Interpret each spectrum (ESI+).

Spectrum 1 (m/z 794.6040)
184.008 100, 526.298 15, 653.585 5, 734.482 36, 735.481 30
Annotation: Best ion formula, uncertain: C46H85NO7P+. A better scan would help confirm this. Retention time: 1293 s.

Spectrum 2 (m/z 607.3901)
439.203 22 C26H32O4P+ loss of C12H24, 495.266 100 C30H40O4P+ loss of C8H16, 551.328 28 C34H48O4P+ loss of C4H8
Annotation: C38H56O4P+; most likely C38H55O4P as [M+H]+. No structure assigned. Confidence 0.88. Retention time: 1268 s.
Structure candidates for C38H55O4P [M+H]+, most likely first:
0.16 CC(C)(C)c1ccc(OP(=O)(Oc2ccc(C(C)(C)C)cc2C(C)(C)C)Oc2ccc(C(C)(C)C)cc2C(C)(C)C)cc1 (in silico)
0.04 (2-tert-butylphenyl) bis(2,4-ditert-butylphenyl) phosphate, CC(C)(C)c1ccc(OP(=O)(Oc2ccccc2C(C)(C)C)Oc2ccc(C(C)(C)C)cc2C(C)(C)C)c(C(C)(C)C)c1
0.80 other

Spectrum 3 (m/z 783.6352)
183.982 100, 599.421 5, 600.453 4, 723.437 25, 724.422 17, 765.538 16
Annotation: Ion formula C45H88N2O6P+; adduct and structure open. A better scan would help confirm this. Some main peaks are unassigned, so the spectrum may be mixed. Retention time: 1242 s.

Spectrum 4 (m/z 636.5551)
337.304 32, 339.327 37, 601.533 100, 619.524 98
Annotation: Best ion formula, uncertain: C39H74NO5+. Retention time: 1345 s.

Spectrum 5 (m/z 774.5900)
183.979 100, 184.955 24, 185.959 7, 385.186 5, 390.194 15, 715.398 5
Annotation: Best ion formula, uncertain: C43H83NO8P+. Retention time: 1196 s.

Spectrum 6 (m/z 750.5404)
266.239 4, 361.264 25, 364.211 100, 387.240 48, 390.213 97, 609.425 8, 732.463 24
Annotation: Best ion formula, uncertain: C43H77NO7P+. A better scan would help confirm this. Retention time: 1212 s.

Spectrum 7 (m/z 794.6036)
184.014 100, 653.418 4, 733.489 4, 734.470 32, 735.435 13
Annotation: A weak lead: PC 38:3, C46H86NO8P, [M+H-H2O]+. Confidence 0.60. Retention time: 1222 s.

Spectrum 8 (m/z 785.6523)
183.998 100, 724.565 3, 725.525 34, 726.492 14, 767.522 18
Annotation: Best ion formula, uncertain: C45H90N2O6P+. A better scan would help confirm this. Some main peaks are unassigned, so the spectrum may be mixed. Retention time: 1352 s.

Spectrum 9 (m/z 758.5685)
184.029 100 C8H9O3P+•, 611.507 7, 612.502 6, 633.479 44, 634.476 40
Annotation: Best ion formula, uncertain: C42H81NO8P+. A better scan would help confirm this. Confidence 0.80. Retention time: 1203 s.

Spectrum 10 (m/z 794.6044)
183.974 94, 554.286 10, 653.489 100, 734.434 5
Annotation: Best ion formula, uncertain: C46H85NO7P+. This ion alone may not settle the call. Some main peaks are unassigned, so the spectrum may be mixed. Retention time: 1261 s.

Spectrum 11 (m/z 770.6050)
184.037 100 C4H11NO5P+, 502.300 11, 629.505 51, 710.518 4, 711.625 4
Annotation: Best ion formula, uncertain: C44H85NO7P+. Retention time: 1311 s.

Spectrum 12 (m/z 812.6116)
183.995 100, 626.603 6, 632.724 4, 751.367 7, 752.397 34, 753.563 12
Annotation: Best ion formula, uncertain: C44H88NNaO8P+. Retention time: 1255 s.

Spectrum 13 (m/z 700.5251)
337.238 28 C20H33O4+, 364.227 100 C24H30NO2+, 682.489 13
Annotation: Likely the lipid PE 34:1 (C39H76NO8P, [M+H-H2O]+). Confidence 0.78. Retention time: 1226 s.

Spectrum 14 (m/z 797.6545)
184.000 100 C3H7NO6P+, 184.981 6, 198.027 4, 737.430 7, 738.460 8, 779.566 16
Annotation: A weak lead: SM 41:3;O2, C46H89N2O6P, [M+H]+. A better scan would help confirm this. Confidence 0.57. Retention time: 1289 s.

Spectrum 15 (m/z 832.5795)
146.982 46 C2H5NaO4P+, 341.305 9 C21H41O3+, 489.237 5 C25H39NaO6P+, 627.535 16 C41H71O4+, 649.517 100, 773.509 15 C43H75NaO8P+ loss of C3H9N, 832.582 3 C46H84NNaO8P+ precursor
Annotation: A weak lead: PC 38:4, C46H84NO8P, [M+Na]+. Confidence 0.50. Retention time: 1245 s.

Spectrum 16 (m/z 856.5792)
146.982 31 C2H5NaO4P+, 513.238 4, 651.534 19, 673.516 100, 797.509 17 C45H75NaO8P+ loss of C3H9N, 856.583 3 C48H84NNaO8P+ precursor
Annotation: A weak lead: PC 40:6, C48H84NO8P, [M+Na]+. Confidence 0.61. Retention time: 1211 s.

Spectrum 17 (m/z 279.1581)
149.023 100 C8H5O3+ loss of C8H18O, 166.063 6, 184.073 9
Annotation: Tentatively Dibutyl phthalate, CCCCOC(=O)c1ccccc1C(=O)OCCCC or a related isomer (C16H22O4, [M+H]+). Likely class: Benzene and substituted derivatives. Confidence 0.51. Retention time: 1341 s.
Structure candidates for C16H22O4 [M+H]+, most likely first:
0.51 Dibutyl phthalate, CCCCOC(=O)c1ccccc1C(=O)OCCCC
0.07 Diisobutyl phthalate, CC(C)COC(=O)c1ccccc1C(=O)OCC(C)C
0.05 MEHP, CCCCC(CC)COC(=O)c1ccccc1C(=O)O
0.37 other

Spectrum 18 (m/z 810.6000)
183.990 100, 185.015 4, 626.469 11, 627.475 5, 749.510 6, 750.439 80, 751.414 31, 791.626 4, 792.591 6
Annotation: Ion formula C46H85NO8P+; adduct and structure open. A better scan would help confirm this. Retention time: 1275 s.

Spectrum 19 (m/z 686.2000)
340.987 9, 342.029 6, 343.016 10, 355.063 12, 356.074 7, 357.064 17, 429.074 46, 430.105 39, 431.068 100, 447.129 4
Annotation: Likely siloxane background ion. A better scan would help confirm this. Confidence 0.93. Retention time: 1294 s.

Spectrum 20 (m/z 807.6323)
146.982 11 C2H5NaO4P+, 624.569 100, 748.562 41 C42H80NNaO6P+ loss of C3H9N, 807.635 4 C45H89N2NaO6P+ precursor
Annotation: A weak lead: SM 40:2;O2, C45H89N2O6P, [M+Na]+. Confidence 0.51. Retention time: 1334 s.

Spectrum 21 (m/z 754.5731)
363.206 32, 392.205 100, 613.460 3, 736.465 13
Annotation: Ion formula C43H81NO7P+; adduct and structure open. A better scan would help confirm this. Retention time: 1343 s.

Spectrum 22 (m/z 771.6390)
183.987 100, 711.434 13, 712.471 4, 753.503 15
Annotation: Best ion formula, uncertain: C44H88N2O6P+. A better scan would help confirm this. Retention time: 1292 s.

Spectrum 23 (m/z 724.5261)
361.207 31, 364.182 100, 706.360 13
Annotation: A weak lead: PE 36:3, C41H76NO8P, [M+H-H2O]+. Confidence 0.68. Retention time: 1213 s.

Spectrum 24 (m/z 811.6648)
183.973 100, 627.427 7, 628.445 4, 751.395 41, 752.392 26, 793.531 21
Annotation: Best ion formula, uncertain: C47H92N2O6P+. This ion alone may not settle the call. Some main peaks are unassigned, so the spectrum may be mixed. Retention time: 1328 s.

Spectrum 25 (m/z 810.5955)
146.982 100 C2H5NaO4P+, 184.073 37, 467.254 5 C23H41NaO6P+, 605.551 53 C39H73O4+, 606.554 3, 626.576 5, 627.532 83, 628.538 5, 751.525 30 C41H77NaO8P+ loss of C3H9N, 810.599 13 C44H86NNaO8P+ precursor
Annotation: Ion formula C44H86NNaO8P+; adduct and structure open. A better scan would help confirm this. Confidence 0.92. Retention time: 1319 s.

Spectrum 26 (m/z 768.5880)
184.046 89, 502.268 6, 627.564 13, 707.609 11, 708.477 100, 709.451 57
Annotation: Best ion formula, uncertain: C44H83NO7P+. Some main peaks are unassigned, so the spectrum may be mixed. Retention time: 1214 s.

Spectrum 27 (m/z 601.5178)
95.085 19 C7H11+, 109.101 13 C8H13+, 121.101 9 C9H13+, 123.117 8 C9H15+, 135.117 9 C10H15+, 263.237 12 C18H31O+, 265.253 6 C18H33O+, 527.483 9 C36H63O2+ loss of C3H6O2, 545.493 14 C36H65O3+ loss of C3H4O, 601.519 100 C39H69O4+ precursor
Annotation: Best ion formula, uncertain: C39H69O4+. Confidence 0.85. Retention time: 1345 s.

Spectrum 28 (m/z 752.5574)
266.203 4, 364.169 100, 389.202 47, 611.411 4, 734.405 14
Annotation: Best ion formula, uncertain: C43H79NO7P+. A better scan would help confirm this. Retention time: 1285 s.

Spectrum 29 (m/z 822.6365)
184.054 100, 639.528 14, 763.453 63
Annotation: Best ion formula, uncertain: C48H89NO7P+. A better scan would help confirm this. Retention time: 1302 s.

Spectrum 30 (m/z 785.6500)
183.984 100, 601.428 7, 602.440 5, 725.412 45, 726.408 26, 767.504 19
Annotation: Best ion formula, uncertain: C45H90N2O6P+. A better scan would help confirm this. Some main peaks are unassigned, so the spectrum may be mixed. Retention time: 1317 s.

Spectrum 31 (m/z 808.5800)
146.982 55 C2H5NaO4P+, 465.238 3, 603.535 30 C39H71O4+, 625.517 100, 749.509 71 C41H75NaO8P+ loss of C3H9N, 808.583 47 C44H84NNaO8P+ precursor
Annotation: Ion formula C44H84NNaO8P+; adduct and structure open. Confidence 0.95. Retention time: 1248 s.

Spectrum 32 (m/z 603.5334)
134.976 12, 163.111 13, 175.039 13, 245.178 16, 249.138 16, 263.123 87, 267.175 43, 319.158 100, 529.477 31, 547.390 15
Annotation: Ion formula C39H71O4+; adduct and structure open. A better scan would help confirm this. Some main peaks are unassigned, so the spectrum may be mixed. Retention time: 1276 s.

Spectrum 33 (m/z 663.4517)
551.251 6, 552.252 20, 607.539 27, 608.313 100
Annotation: Ion formula C42H64O4P+; adduct and structure open. A better scan would help confirm this. Some main peaks are unassigned, so the spectrum may be mixed. Retention time: 1261 s.

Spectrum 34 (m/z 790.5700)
146.982 16 C2H5NaO4P+, 585.525 17 C39H69O3+, 607.506 39, 731.500 100 C41H73NaO7P+ loss of C3H9N, 790.572 16 C44H82NNaO7P+ precursor
Annotation: C44H82NNaO7P+; most likely C44H82NO7P as [M+Na]+. No structure assigned. Likely class: Glycerophospholipids. Confidence 0.77. Retention time: 1196 s.

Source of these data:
Organism: Homo sapiens
Instrument: LTQ Velos ETD
Study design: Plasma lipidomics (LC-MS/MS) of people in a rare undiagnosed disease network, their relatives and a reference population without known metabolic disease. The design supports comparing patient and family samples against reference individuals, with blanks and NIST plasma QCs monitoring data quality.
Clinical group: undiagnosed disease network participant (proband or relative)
Material: blood plasma
Method: LC-MS/MS lipidomics positive mode
Project: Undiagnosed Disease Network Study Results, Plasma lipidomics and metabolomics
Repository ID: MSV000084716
